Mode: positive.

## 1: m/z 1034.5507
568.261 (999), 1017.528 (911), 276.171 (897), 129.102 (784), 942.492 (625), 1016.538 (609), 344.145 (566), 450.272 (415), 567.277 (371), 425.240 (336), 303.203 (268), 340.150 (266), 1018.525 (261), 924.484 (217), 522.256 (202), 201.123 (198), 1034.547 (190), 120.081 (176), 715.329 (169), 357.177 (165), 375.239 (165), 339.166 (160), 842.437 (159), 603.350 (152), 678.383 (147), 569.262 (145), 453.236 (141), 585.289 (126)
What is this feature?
Precursor loses NH3 to 1017.528, H2O to 1016.538. Fragments with one fitting formula: 120.081 C8H10N+. Possible markers: 120.081 (phenylalanine immonium). Elutes at 199 s.

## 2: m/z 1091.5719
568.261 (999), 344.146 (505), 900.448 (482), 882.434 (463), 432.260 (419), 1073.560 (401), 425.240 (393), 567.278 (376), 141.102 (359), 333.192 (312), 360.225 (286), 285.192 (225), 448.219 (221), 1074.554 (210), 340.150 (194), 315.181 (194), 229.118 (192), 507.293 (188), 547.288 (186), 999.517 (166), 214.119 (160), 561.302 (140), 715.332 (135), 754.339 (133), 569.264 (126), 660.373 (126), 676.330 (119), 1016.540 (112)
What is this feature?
Precursor loses H2O to 1073.560, C2H5NO2 to 1016.540. Fragments with one fitting formula: 141.102 C7H13N2O+. Elutes at 200 s.

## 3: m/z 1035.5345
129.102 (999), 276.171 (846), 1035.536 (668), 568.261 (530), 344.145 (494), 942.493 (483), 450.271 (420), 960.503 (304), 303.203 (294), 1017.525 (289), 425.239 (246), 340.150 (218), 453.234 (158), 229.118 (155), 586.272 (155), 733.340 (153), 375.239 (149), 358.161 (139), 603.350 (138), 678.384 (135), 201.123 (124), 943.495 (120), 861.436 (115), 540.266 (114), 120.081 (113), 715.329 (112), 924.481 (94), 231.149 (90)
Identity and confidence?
Precursor loses H2O to 1017.525, C2H5NO2 to 960.503. Fragments with one fitting formula: 120.081 C8H10N+. Elutes at 207 s.

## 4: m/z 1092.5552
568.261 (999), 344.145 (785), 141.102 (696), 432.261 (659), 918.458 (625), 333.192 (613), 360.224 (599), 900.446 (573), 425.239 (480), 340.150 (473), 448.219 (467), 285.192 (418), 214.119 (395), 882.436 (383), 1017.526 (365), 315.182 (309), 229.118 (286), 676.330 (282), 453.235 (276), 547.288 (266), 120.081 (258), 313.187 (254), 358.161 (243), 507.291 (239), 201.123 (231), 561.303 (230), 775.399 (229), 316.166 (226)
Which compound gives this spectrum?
Precursor loses C2H5NO2 to 1017.526. Fragments with one fitting formula: 120.081 C8H10N+. Possible markers: 120.081 (phenylalanine immonium). Elutes at 207 s.

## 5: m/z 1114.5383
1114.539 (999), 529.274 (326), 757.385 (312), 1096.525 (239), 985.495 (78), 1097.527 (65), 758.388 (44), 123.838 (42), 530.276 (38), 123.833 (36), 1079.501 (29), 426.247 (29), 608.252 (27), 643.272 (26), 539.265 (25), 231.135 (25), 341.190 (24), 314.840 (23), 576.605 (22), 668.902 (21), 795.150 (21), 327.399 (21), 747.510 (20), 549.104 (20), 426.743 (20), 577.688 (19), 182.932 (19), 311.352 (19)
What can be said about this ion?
Precursor loses H2O to 1096.525, C5H7NO3 to 985.495. Elutes at 209 s.

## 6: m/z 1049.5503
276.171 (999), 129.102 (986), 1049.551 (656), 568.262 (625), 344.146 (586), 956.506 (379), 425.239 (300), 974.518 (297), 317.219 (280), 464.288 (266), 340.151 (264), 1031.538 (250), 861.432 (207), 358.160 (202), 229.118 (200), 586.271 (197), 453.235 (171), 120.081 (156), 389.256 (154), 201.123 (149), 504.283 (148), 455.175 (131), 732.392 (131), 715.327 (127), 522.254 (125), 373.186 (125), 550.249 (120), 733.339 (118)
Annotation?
Precursor loses H2O to 1031.538, C2H5NO2 to 974.518. Fragments with one fitting formula: 120.081 C8H10N+. Possible markers: 120.081 (phenylalanine immonium). Elutes at 219 s.

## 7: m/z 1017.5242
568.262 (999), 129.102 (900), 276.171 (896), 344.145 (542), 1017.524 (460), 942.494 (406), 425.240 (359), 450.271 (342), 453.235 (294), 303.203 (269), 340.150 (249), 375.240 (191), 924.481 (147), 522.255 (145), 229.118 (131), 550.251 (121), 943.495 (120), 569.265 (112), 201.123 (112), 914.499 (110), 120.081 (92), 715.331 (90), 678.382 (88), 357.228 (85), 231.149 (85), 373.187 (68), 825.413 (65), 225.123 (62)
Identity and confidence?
Precursor loses C2H5NO2 to 942.494. Fragments with one fitting formula: 120.081 C8H10N+. Elutes at 241 s.

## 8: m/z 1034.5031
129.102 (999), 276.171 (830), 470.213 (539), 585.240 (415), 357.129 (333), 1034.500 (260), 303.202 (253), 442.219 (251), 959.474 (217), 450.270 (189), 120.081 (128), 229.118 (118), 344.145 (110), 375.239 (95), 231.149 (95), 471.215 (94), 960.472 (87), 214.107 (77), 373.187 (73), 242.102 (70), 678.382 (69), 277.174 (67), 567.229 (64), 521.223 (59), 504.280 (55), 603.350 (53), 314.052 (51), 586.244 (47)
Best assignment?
Precursor loses C2H5NO2 to 959.474. Fragments with one fitting formula: 120.081 C8H10N+. Elutes at 251 s.

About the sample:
Sample origin: Streptomyces sp.
MS platform: Q Exactive
Material: culture extract
Medium: ISP-2 agar
Extract: methanol
Method: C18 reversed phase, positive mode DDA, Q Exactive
Time: 14 days
Study: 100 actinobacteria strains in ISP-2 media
